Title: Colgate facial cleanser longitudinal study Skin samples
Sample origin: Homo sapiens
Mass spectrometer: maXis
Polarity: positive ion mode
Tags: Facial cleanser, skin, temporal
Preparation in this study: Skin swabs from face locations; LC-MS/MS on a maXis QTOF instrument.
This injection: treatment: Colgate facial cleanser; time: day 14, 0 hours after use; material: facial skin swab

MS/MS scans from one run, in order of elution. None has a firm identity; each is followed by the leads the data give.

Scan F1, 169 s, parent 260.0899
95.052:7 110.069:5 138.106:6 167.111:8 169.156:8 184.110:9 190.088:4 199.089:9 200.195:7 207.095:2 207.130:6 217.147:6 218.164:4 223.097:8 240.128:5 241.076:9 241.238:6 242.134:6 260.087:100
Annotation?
Tentative composition C12H15NNaO4+. This scan alone may not settle the call.

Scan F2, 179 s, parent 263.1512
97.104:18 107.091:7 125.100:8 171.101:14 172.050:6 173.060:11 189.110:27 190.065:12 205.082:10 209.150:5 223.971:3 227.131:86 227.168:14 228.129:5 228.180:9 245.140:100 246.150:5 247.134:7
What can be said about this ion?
Mass differences fit H2O to 245.140, 2 H2O to 227.131.

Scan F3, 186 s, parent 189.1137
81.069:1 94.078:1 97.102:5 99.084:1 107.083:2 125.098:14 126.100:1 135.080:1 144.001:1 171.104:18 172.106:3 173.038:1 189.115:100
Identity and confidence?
Mass differences fit H2O to 171.104, CH2O2 + H2O to 125.098. By mass alone: 97.102 C7H13+.

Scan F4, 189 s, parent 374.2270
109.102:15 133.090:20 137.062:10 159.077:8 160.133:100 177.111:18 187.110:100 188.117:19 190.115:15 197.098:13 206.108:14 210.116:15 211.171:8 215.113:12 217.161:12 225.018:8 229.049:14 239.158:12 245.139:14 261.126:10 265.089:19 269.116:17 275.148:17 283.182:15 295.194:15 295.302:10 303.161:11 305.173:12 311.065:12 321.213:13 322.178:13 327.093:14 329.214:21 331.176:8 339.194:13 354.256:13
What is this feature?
Likely formula C17H31N3O6 ([M+H]+, ion C17H32N3O6+). This scan alone may not settle the call. (p = 0.72).
Chance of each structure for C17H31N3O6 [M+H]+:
CCOC(=O)C(NC(=O)C(NC(=O)C(N)CC(=O)O)C(C)C)C(C)CC (in silico), p=7%
CCOC(=O)C(NC(=O)C(CC(=O)O)NC(=O)C(N)C(C)C)C(C)CC (in silico), p=4%
COC(=O)CCC(NC(=O)C(C)N)C(=O)NCCCCCCOC(C)=O, p=3%
something else, p=86%
Peaks:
m/z 109.102 C8H13+
m/z 159.077 C6H11N2O3+
m/z 160.133 C8H18NO2+
m/z 177.111 C8H17O4+ (C9H15N3O2 lost)
m/z 187.110 C13H15O+ (C4H17N3O5 lost)
m/z 188.117 C11H14N3+ (C6H18O6 lost)
m/z 211.171 C13H23O2+ (C4H9N3O4 lost)
m/z 239.158 C9H23N2O5+ (C8H9NO lost)
m/z 245.139 C12H21O5+ (C5H11N3O lost)
m/z 275.148 C13H23O6+ (C4H9N3 lost)
m/z 322.178 C16H24N3O4+ (CH8O2 lost)

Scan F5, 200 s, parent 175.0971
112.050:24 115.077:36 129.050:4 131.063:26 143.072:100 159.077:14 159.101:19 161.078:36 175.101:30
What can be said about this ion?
Composition C8H15O4+; not identified further. This scan alone may not settle the call.

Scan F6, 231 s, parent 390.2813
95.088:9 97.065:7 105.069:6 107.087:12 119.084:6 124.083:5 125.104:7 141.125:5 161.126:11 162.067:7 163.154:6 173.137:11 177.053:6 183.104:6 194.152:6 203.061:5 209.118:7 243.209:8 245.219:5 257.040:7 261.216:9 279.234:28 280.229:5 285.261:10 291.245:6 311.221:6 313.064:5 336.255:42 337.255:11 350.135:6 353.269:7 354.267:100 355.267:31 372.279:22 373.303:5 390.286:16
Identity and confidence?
Tentative composition C20H40NO6+. This scan alone may not settle the call.

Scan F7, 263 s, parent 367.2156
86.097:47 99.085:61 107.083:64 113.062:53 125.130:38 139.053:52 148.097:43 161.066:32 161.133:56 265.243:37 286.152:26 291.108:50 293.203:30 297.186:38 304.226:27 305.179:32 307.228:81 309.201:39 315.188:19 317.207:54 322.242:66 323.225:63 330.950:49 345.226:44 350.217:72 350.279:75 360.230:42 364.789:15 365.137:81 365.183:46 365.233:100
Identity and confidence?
Mass differences fit CO2 to 323.225. By mass alone: 161.133 C12H17+, 148.097 C6H14NO3+, 86.097 C5H12N+. Possible markers: 86.097 (leucine or isoleucine immonium).

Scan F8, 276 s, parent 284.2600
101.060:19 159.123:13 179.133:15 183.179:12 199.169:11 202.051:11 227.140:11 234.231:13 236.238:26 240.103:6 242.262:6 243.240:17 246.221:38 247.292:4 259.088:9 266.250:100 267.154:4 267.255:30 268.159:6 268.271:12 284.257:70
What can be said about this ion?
Composition C17H34NO2+; not identified further. This scan alone may not settle the call.

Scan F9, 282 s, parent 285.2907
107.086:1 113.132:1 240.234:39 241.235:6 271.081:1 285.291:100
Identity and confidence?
Tentative composition C17H37N2O+.

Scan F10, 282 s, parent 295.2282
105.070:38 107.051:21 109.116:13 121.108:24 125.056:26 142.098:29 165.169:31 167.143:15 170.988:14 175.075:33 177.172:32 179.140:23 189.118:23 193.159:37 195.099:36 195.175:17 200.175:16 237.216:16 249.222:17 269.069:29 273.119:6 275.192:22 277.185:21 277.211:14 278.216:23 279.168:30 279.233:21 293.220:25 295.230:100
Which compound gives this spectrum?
Mass differences fit CH2O2 to 249.222. By mass alone: 105.070 C8H9+.

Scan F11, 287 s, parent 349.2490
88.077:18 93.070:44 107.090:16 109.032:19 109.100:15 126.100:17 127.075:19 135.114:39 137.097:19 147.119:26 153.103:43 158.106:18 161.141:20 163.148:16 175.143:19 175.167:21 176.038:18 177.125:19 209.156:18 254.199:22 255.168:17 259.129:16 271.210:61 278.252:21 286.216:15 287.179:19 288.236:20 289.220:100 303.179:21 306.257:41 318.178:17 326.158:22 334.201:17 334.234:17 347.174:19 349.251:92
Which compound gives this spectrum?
By mass alone: 163.148 C12H19+, 161.141 C6H17N4O+, 153.103 C8H13N2O+, 93.070 C7H9+, 88.077 C4H10NO+.

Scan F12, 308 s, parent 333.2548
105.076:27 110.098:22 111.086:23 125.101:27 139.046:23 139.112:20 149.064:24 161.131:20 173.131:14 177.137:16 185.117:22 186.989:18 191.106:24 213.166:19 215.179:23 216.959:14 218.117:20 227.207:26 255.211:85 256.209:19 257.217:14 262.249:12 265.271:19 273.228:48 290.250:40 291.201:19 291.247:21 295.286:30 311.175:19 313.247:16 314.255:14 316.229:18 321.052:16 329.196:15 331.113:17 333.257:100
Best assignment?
Mass differences fit NH3 to 316.229, HF to 313.247, HNCO to 290.250.

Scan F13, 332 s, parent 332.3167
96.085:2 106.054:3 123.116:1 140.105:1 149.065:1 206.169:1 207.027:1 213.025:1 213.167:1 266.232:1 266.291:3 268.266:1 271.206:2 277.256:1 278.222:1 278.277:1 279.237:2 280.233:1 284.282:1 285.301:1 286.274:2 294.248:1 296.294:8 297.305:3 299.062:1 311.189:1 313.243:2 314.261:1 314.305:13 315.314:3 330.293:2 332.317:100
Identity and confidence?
Tentative composition C19H42NO3+.

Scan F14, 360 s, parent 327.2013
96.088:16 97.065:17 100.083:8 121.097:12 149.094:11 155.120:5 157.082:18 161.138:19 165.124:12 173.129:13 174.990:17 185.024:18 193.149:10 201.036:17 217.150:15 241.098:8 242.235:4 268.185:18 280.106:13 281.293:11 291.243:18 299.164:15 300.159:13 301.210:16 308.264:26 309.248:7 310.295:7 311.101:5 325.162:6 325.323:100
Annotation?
Tentative composition C18H31O3S+. This scan alone may not settle the call. Much of the strong signal is not assigned to this ion.

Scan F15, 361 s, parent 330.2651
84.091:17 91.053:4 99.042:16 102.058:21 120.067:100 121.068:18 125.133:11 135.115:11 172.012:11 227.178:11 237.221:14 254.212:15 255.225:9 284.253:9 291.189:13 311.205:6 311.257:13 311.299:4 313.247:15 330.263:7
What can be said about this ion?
Tentative composition C18H36NO4+. Much of the strong signal is not assigned to this ion.
